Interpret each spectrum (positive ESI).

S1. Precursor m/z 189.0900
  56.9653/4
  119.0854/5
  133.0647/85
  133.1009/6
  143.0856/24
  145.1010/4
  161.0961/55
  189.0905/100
Likely formula C12H12O2 ([M+H]+, ion C12H13O2+). RT 4.2 min.
Fragment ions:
119.0854 = C9H11+ (C3H2O2 lost)
133.0647 = C9H9O+ (C3H4O lost)
133.1009 = C10H13+ (C2O2 lost)
143.0856 = C11H11+ (CH2O2 lost)
145.1010 = C11H13+ (CO2 lost)
161.0961 = C11H13O+ (CO lost)
189.0905 = C12H13O2+ (precursor)

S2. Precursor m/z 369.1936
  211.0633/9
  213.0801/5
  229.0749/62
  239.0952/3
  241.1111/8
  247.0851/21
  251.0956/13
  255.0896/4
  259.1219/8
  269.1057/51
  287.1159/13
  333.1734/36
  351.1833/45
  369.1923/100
Precursor loses H2O to 351.1833, 2 H2O to 333.1734. Tentative formulas, best first: C19H30ClN2O3+ 0.22. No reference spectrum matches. RT 4.4 min.

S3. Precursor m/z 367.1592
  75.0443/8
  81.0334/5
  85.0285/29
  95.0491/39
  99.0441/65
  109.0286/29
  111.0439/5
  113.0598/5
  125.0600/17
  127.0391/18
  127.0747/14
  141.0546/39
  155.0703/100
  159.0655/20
Tentative composition C15H27O10+. RT 4.5 min.
Fragment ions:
75.0443 = C3H7O2+
81.0334 = C5H5O+
85.0285 = C4H5O2+
95.0491 = C6H7O+
99.0441 = C5H7O2+
109.0286 = C6H5O2+
111.0439 = C6H7O2+
113.0598 = C6H9O2+
125.0600 = C7H9O2+
127.0391 = C6H7O3+
127.0747 = C7H11O2+
141.0546 = C7H9O3+
155.0703 = C8H11O3+
159.0655 = C7H11O4+

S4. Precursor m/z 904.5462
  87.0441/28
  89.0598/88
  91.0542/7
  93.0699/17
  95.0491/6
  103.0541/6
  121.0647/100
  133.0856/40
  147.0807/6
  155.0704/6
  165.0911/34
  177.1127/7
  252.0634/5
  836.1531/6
Tentatively OCCOCCOCCOCCOCCOCCOCCOCCOCCOCCOCCOCCOCCOCCOCCOCCOCCOCCOc1ccccc1 (C42H78O19, [M+NH4]+). RT 4.5 min.
Chance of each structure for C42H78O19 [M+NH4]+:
OCCOCCOCCOCCOCCOCCOCCOCCOCCOCCOCCOCCOCCOCCOCCOCCOCCOCCOc1ccccc1 64%
something else 36%
Fragment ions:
87.0441 = C4H7O2+
89.0598 = C4H9O2+
91.0542 = C7H7+
93.0699 = C7H9+
95.0491 = C6H7O+
103.0541 = C8H7+
121.0647 = C8H9O+
133.0856 = C6H13O3+
147.0807 = C10H11O+
155.0704 = C8H11O3+
165.0911 = C10H13O2+
177.1127 = C8H17O4+

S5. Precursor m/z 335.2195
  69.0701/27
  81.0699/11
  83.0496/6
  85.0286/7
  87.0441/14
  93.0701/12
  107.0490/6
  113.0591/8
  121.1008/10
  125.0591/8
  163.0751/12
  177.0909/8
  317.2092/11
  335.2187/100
Precursor loses H2O to 317.2092. Fragments with one fitting formula: 121.1008 C9H13+, 93.0701 C7H9+, 87.0441 C4H7O2+, 85.0286 C4H5O2+, 83.0496 C5H7O+, 81.0699 C6H9+, 69.0701 C5H9+. Tentative formulas, best first: C18H32NaO4+ 0.49. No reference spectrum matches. RT 4.7 min.

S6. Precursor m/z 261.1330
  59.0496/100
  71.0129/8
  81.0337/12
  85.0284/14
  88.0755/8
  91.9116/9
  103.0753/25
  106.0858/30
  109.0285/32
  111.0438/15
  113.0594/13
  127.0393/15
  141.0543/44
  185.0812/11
Tentative composition C12H21O6+. RT 4.8 min.
Fragment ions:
59.0496 = C3H7O+
71.0129 = C3H3O2+
81.0337 = C5H5O+
85.0284 = C4H5O2+
103.0753 = C5H11O2+
109.0285 = C6H5O2+
111.0438 = C6H7O2+
113.0594 = C6H9O2+
127.0393 = C6H7O3+
141.0543 = C7H9O3+
185.0812 = C9H13O4+ (C3H8O2 lost)

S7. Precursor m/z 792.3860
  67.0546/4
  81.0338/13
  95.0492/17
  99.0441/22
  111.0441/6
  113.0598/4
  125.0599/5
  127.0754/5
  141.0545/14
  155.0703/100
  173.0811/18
Fragments with one fitting formula: 155.0703 C8H11O3+, 125.0599 C7H9O2+, 111.0441 C6H7O2+, 99.0441 C5H7O2+, 95.0492 C6H7O+, 81.0338 C5H5O+. Formula: undetermined. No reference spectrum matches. RT 4.8 min.

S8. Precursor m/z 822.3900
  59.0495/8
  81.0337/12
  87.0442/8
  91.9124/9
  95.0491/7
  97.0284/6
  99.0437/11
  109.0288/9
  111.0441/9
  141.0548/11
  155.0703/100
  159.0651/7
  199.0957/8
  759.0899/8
Fragments with one fitting formula: 155.0703 C8H11O3+, 141.0548 C7H9O3+, 111.0441 C6H7O2+, 109.0288 C6H5O2+, 97.0284 C5H5O2+, 95.0491 C6H7O+, 87.0442 C4H7O2+, 81.0337 C5H5O+, 59.0495 C3H7O+. Formula: undetermined. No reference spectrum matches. RT 4.8 min.

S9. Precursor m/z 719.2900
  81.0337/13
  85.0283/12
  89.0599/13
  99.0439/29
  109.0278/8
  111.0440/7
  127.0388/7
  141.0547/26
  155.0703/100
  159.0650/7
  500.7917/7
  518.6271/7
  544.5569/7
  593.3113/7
Tentative formulas, best first: C36H47O15+ 0.62. Top candidate: [M+H]+ of C36H46O15. Under C36H47O15+: fragments: 159.0650 C7H11O4+, 155.0703 C8H11O3+, 141.0547 C7H9O3+, 127.0388 C6H7O3+, 111.0440 C6H7O2+, 109.0278 C6H5O2+, 99.0439 C5H7O2+, 89.0599 C4H9O2+, 85.0283 C4H5O2+, 81.0337 C5H5O+. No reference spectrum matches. RT 4.9 min.

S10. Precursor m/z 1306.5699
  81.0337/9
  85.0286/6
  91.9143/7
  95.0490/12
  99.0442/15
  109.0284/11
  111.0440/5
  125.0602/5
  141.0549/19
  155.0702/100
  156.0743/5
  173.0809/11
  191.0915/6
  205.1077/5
Fragments with one fitting formula: 155.0702 C8H11O3+, 141.0549 C7H9O3+, 125.0602 C7H9O2+, 109.0284 C6H5O2+, 99.0442 C5H7O2+, 85.0286 C4H5O2+, 81.0337 C5H5O+. Formula: undetermined. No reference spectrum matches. RT 5.0 min.

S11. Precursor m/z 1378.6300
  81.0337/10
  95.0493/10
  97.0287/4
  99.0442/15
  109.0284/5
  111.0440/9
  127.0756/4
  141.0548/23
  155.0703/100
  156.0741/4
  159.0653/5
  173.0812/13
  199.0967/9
Fragments with one fitting formula: 155.0703 C8H11O3+, 141.0548 C7H9O3+, 111.0440 C6H7O2+, 109.0284 C6H5O2+, 99.0442 C5H7O2+, 95.0493 C6H7O+, 81.0337 C5H5O+. Formula: undetermined. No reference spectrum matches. RT 5.0 min.

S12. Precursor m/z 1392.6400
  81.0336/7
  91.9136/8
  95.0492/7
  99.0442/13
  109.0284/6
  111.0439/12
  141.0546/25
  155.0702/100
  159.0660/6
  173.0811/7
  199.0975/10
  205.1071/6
Fragments with one fitting formula: 141.0546 C7H9O3+, 109.0284 C6H5O2+, 99.0442 C5H7O2+, 95.0492 C6H7O+, 81.0336 C5H5O+. Formula: undetermined. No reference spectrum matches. RT 5.0 min.

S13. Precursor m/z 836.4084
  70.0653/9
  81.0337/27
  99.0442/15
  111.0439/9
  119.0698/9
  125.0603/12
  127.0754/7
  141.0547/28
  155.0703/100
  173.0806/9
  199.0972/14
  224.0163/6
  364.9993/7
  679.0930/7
Fragments with one fitting formula: 155.0703 C8H11O3+, 141.0547 C7H9O3+, 127.0754 C7H11O2+, 125.0603 C7H9O2+, 119.0698 C5H11O3+, 99.0442 C5H7O2+, 81.0337 C5H5O+, 70.0653 C4H8N+. Formula: undetermined. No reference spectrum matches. RT 5.1 min.

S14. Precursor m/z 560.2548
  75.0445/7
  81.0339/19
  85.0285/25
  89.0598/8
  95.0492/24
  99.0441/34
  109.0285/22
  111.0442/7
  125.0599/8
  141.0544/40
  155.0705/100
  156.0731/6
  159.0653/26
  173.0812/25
Likely formula C22H38O15 ([M+NH4]+, ion C22H42NO15+). A better scan would help confirm this. RT 5.1 min.
Fragment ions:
75.0445 = C3H7O2+
81.0339 = C5H5O+
85.0285 = C4H5O2+
89.0598 = C4H9O2+
95.0492 = C6H7O+
99.0441 = C5H7O2+
109.0285 = C6H5O2+
111.0442 = C6H7O2+
125.0599 = C7H9O2+
141.0544 = C7H9O3+
155.0705 = C8H11O3+
159.0653 = C7H11O4+
173.0812 = C8H13O4+

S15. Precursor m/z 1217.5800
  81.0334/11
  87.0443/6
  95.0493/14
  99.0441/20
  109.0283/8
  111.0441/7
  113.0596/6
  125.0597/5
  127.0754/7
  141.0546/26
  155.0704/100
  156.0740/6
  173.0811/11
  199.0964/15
Fragments with one fitting formula: 155.0704 C8H11O3+, 141.0546 C7H9O3+, 127.0754 C7H11O2+, 125.0597 C7H9O2+, 113.0596 C6H9O2+, 111.0441 C6H7O2+, 99.0441 C5H7O2+, 95.0493 C6H7O+, 87.0443 C4H7O2+. Formula: undetermined. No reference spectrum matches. RT 5.1 min.

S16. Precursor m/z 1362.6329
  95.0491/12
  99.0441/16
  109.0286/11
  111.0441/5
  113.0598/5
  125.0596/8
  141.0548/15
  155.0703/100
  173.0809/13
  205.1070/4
Fragments with one fitting formula: 155.0703 C8H11O3+, 141.0548 C7H9O3+, 109.0286 C6H5O2+, 99.0441 C5H7O2+, 95.0491 C6H7O+. Formula: undetermined. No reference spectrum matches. RT 5.2 min.

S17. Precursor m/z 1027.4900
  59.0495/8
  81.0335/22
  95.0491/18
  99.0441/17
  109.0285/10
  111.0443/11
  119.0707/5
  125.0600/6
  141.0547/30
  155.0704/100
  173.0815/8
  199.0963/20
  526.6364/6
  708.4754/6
Fragments with one fitting formula: 155.0704 C8H11O3+, 141.0547 C7H9O3+, 125.0600 C7H9O2+, 119.0707 C5H11O3+, 111.0443 C6H7O2+, 109.0285 C6H5O2+, 99.0441 C5H7O2+, 95.0491 C6H7O+, 81.0335 C5H5O+, 59.0495 C3H7O+. Formula: undetermined. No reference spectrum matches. RT 5.2 min.

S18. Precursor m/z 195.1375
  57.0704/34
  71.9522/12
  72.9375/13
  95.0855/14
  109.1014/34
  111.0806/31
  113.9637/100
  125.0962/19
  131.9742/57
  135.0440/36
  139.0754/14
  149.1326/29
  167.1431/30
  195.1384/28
Tentative composition C12H19O2+. RT 5.2 min.

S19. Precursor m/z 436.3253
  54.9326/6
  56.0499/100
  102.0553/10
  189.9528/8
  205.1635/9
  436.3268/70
Fragments with one fitting formula: 102.0553 C4H8NO2+, 56.0499 C3H6N+. Tentative formulas, best first: C22H46NO7+ 0.11. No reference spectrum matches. RT 5.2 min.

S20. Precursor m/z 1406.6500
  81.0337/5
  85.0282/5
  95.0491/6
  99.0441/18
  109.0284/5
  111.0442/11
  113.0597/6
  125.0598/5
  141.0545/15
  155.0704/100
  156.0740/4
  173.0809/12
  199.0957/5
Fragments with one fitting formula: 155.0704 C8H11O3+, 113.0597 C6H9O2+, 111.0442 C6H7O2+, 109.0284 C6H5O2+, 99.0441 C5H7O2+, 95.0491 C6H7O+, 85.0282 C4H5O2+, 81.0337 C5H5O+. Formula: undetermined. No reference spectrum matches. RT 5.3 min.

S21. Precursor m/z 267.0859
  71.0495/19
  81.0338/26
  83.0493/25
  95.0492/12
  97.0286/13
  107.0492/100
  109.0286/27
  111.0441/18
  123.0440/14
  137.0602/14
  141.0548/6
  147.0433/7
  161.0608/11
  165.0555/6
Likely formula C13H14O6 ([M+H]+, ion C13H15O6+). RT 5.3 min.
Chance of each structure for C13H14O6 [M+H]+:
COC(OCc1ccc(C=O)o1)c1ccc(CO)o1 12%
something else 88%
Fragment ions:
71.0495 = C4H7O+
81.0338 = C5H5O+
83.0493 = C5H7O+
95.0492 = C6H7O+
97.0286 = C5H5O2+
107.0492 = C7H7O+
109.0286 = C6H5O2+
111.0441 = C6H7O2+
123.0440 = C7H7O2+
137.0602 = C8H9O2+
141.0548 = C7H9O3+
147.0433 = C9H7O2+
165.0555 = C9H9O3+

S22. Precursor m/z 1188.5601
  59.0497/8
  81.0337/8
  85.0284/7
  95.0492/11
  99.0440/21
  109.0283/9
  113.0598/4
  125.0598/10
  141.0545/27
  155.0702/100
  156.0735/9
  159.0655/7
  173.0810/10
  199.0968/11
Fragments with one fitting formula: 125.0598 C7H9O2+, 109.0283 C6H5O2+, 95.0492 C6H7O+, 85.0284 C4H5O2+, 81.0337 C5H5O+, 59.0497 C3H7O+. Formula: undetermined. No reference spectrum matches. RT 5.3 min.

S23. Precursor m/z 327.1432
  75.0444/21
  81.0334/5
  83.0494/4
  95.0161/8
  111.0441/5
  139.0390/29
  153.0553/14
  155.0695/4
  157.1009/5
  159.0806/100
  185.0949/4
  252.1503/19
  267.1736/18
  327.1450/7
Tentative composition C16H23O7+. This ion alone may not settle the call. RT 5.4 min.
Fragment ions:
75.0444 = C3H7O2+
81.0334 = C5H5O+
83.0494 = C5H7O+
111.0441 = C6H7O2+
139.0390 = C7H7O3+
153.0553 = C8H9O3+
155.0695 = C8H11O3+
157.1009 = C12H13+
159.0806 = C11H11O+
327.1450 = C16H23O7+ (precursor)

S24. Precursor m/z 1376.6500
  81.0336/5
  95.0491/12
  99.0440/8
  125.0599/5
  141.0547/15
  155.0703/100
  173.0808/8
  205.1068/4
Fragments with one fitting formula: 155.0703 C8H11O3+, 141.0547 C7H9O3+, 125.0599 C7H9O2+, 99.0440 C5H7O2+, 95.0491 C6H7O+. Formula: undetermined. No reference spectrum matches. RT 5.4 min.

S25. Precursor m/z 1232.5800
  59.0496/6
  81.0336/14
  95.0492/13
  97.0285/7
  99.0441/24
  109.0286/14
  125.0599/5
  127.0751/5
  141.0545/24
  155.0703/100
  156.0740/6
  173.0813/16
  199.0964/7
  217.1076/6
Fragments with one fitting formula: 155.0703 C8H11O3+, 125.0599 C7H9O2+, 109.0286 C6H5O2+, 99.0441 C5H7O2+, 97.0285 C5H5O2+, 95.0492 C6H7O+, 81.0336 C5H5O+, 59.0496 C3H7O+. Formula: undetermined. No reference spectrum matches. RT 5.4 min.

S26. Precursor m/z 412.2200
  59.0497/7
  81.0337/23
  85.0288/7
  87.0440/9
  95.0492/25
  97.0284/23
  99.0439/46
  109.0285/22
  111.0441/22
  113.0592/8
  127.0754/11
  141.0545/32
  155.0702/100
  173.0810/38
Likely formula C17H30O10 ([M+NH4]+, ion C17H34NO10+). RT 5.4 min.
Fragment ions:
59.0497 = C3H7O+
81.0337 = C5H5O+
85.0288 = C4H5O2+
87.0440 = C4H7O2+
95.0492 = C6H7O+
97.0284 = C5H5O2+
99.0439 = C5H7O2+
109.0285 = C6H5O2+
111.0441 = C6H7O2+
113.0592 = C6H9O2+
127.0754 = C7H11O2+
141.0545 = C7H9O3+
155.0702 = C8H11O3+
173.0810 = C8H13O4+

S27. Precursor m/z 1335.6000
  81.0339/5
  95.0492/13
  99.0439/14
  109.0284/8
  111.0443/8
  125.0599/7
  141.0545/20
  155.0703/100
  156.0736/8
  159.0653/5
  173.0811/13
Fragments with one fitting formula: 155.0703 C8H11O3+, 125.0599 C7H9O2+, 111.0443 C6H7O2+, 109.0284 C6H5O2+, 95.0492 C6H7O+. Formula: undetermined. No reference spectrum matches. RT 5.4 min.

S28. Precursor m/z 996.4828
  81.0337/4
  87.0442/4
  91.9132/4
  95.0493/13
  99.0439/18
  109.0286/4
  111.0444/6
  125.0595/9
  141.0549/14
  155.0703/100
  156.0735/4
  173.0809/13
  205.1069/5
Fragments with one fitting formula: 155.0703 C8H11O3+, 141.0549 C7H9O3+, 111.0444 C6H7O2+, 95.0493 C6H7O+. Formula: undetermined. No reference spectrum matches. RT 5.5 min.

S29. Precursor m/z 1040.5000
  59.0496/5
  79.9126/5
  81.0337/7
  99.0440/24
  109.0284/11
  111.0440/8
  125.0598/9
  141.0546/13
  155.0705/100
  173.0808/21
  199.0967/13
Fragments with one fitting formula: 155.0705 C8H11O3+, 141.0546 C7H9O3+, 125.0598 C7H9O2+, 111.0440 C6H7O2+, 109.0284 C6H5O2+, 99.0440 C5H7O2+, 81.0337 C5H5O+, 59.0496 C3H7O+. Formula: undetermined. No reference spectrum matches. RT 5.5 min.

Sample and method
Organism or sample type: Homo sapiens
MS platform: Q Exactive
Preparation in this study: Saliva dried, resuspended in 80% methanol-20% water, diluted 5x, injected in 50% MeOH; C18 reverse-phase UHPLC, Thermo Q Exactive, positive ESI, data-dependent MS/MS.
Extract: 80% methanol
Material: saliva
Time: 12:00 h
Dataset: SEED - Saliva Dataset
Keywords: saliva, human, SEED
MassIVE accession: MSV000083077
